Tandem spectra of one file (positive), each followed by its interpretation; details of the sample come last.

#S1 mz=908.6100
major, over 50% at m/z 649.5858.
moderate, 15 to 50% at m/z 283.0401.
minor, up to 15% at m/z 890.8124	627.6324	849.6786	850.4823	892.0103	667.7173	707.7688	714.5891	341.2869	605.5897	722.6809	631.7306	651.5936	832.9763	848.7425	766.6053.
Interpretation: Tentatively the lipid PI 38:3 (C47H85O13P, [M+NH4]+). The selected precursor is its M+2 isotope peak. It comes off at 51.4 min.

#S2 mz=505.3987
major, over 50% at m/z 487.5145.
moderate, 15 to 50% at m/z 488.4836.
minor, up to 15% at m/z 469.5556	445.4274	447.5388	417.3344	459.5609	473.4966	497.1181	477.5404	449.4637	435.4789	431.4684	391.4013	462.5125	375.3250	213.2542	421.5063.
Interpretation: Tentative composition C30H53N2O4+. This scan alone may not settle the call. Some main peaks are unassigned, so the spectrum may be mixed. It comes off at 51.4 min.

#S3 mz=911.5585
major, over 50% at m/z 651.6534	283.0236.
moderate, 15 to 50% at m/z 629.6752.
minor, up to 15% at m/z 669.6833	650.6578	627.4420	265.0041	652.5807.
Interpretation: Composition C47H85NaO13P+; not identified further. This scan alone may not settle the call. Some main peaks are unassigned, so the spectrum may be mixed. It comes off at 51.4 min.

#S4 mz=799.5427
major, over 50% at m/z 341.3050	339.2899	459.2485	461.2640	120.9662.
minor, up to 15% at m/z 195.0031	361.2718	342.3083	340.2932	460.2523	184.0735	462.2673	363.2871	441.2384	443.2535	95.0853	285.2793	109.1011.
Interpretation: Tentative composition C42H81NaO10P+. It comes off at 51.5 min.

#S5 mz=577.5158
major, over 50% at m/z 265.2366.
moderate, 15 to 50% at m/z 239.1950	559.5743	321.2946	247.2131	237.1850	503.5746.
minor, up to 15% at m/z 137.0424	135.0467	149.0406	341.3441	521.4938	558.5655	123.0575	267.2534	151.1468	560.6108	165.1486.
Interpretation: Composition C37H69O4+; not identified further. This scan alone may not settle the call. It comes off at 51.6 min.

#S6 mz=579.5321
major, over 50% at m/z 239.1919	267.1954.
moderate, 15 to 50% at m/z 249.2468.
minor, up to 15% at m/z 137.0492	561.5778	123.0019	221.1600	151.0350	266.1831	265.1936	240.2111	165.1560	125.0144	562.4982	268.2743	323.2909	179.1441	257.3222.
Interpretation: Composition C37H71O4+; not identified further. This scan alone may not settle the call. It comes off at 52.1 min.

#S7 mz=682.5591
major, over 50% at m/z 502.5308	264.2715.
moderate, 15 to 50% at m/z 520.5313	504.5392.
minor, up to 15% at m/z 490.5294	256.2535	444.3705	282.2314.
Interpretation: Composition C40H76NO7+; not identified further. This scan alone may not settle the call. It comes off at 52.4 min.

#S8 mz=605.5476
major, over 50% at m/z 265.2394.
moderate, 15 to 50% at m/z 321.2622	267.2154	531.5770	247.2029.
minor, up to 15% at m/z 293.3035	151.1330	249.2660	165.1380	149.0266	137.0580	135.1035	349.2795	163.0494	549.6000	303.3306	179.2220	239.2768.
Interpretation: Composition C39H73O4+; not identified further. This scan alone may not settle the call. It comes off at 52.4 min.

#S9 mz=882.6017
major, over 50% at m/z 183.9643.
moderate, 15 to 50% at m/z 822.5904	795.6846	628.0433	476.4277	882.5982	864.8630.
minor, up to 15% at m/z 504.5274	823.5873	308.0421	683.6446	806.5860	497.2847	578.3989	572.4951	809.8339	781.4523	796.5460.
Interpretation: Tentative composition C45H89NO13P+. Another ion of the same compound would help confirm this. It comes off at 52.4 min.

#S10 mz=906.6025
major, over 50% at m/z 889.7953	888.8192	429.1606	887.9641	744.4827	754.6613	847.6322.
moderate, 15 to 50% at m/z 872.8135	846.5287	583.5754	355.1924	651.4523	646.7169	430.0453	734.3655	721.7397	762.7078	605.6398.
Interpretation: Tentative composition C47H89NO13P+. This scan alone may not settle the call. It comes off at 52.4 min.

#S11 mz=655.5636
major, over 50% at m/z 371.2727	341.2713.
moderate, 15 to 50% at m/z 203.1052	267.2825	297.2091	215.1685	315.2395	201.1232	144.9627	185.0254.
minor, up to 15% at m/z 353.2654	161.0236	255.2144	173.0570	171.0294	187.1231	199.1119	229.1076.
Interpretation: Composition C43H75O4+; not identified further. This scan alone may not settle the call. It comes off at 52.5 min.

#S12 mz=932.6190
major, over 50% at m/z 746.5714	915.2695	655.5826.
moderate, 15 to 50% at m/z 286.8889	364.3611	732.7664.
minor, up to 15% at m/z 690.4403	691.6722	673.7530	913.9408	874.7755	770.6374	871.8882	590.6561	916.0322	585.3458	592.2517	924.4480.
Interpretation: Tentative composition C49H91NO13P+. It comes off at 52.5 min.

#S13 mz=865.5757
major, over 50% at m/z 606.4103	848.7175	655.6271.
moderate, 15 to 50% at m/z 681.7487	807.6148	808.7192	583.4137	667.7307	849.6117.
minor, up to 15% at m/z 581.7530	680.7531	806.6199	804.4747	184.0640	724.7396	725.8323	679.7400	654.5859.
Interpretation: Tentative composition C45H86O13P+. Another ion of the same compound would help confirm this. Some main peaks are unassigned, so the spectrum may be mixed. It comes off at 52.6 min.

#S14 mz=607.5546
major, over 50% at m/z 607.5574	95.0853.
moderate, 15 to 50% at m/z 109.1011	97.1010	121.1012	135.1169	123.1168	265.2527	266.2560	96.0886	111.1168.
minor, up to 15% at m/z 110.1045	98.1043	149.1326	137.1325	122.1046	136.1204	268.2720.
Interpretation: Tentative composition C39H73O4+. It comes off at 52.6 min.

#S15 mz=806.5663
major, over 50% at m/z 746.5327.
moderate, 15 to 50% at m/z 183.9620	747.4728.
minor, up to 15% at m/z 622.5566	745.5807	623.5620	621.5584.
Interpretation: Tentative composition C46H81NO8P+. This scan alone may not settle the call. Some main peaks are unassigned, so the spectrum may be mixed. It comes off at 52.7 min.

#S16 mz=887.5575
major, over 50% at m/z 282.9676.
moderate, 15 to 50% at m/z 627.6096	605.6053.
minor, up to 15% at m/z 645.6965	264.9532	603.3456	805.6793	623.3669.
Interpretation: Tentative composition C45H85NaO13P+. This scan alone may not settle the call. It comes off at 52.9 min.

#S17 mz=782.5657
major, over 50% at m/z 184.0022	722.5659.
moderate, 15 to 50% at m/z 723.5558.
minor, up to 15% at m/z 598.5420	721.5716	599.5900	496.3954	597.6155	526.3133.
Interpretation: Probably PC 36:4, C44H80NO8P, as [M+H]+. It comes off at 53.1 min.

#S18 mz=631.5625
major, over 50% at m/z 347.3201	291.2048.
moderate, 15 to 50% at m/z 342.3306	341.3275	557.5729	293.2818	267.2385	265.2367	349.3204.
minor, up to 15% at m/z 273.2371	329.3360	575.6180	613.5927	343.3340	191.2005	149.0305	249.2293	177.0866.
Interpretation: Tentative composition C41H75O4+. This scan alone may not settle the call. It comes off at 53.2 min.

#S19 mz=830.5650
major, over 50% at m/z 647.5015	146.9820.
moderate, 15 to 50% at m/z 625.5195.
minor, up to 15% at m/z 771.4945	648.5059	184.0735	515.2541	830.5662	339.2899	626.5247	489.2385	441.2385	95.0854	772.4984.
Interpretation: Losses from the precursor: C3H9N to 771.4945. Ion C46H82NNaO8P+, likely [M+Na]+ of C46H82NO8P; structure open. Class: Glycerophospholipids. It comes off at 53.2 min.

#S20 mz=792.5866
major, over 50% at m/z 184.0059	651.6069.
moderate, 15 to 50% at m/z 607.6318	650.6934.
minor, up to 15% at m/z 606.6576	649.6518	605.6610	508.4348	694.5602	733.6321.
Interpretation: Tentative composition C46H83NO7P+. This scan alone may not settle the call. It comes off at 53.2 min.

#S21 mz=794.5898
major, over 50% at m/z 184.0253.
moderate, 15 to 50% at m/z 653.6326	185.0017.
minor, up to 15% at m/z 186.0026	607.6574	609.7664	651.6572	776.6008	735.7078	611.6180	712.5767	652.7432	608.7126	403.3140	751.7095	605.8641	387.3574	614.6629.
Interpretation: Tentative composition C42H85NO10P+. This scan alone may not settle the call. It comes off at 53.2 min.

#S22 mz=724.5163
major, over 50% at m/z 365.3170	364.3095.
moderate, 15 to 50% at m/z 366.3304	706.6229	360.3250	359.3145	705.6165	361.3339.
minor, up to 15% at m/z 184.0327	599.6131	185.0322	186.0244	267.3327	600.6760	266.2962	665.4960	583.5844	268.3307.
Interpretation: Tentative composition C41H73NO7P+. The selected precursor is its M+2 isotope peak. It comes off at 53.3 min.

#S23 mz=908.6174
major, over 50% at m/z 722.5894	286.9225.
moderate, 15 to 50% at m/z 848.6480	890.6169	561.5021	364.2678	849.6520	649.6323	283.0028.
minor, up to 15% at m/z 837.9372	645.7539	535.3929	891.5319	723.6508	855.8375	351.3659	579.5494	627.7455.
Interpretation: Tentative composition C47H91NO13P+. Another ion of the same compound would help confirm this. It comes off at 53.3 min.

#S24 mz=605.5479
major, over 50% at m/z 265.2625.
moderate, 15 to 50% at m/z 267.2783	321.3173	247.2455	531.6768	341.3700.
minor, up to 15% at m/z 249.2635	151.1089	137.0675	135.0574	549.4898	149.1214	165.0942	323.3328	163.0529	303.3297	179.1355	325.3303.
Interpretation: Tentative composition C39H73O4+. It comes off at 53.4 min.

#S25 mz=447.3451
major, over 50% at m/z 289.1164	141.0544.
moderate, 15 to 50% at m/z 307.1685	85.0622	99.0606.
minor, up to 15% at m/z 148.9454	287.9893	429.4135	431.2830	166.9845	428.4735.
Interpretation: Tentative composition C28H47O4+. This scan alone may not settle the call. Some main peaks are unassigned, so the spectrum may be mixed. It comes off at 53.4 min.

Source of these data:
Sample origin: Homo sapiens
Instrument: LTQ Orbitrap Velos
This injection: material: Calu-3 2B4 cells; time: 0 hours; treatment: icMERS-CoV infection; method: lipidomics, positive mode
Study: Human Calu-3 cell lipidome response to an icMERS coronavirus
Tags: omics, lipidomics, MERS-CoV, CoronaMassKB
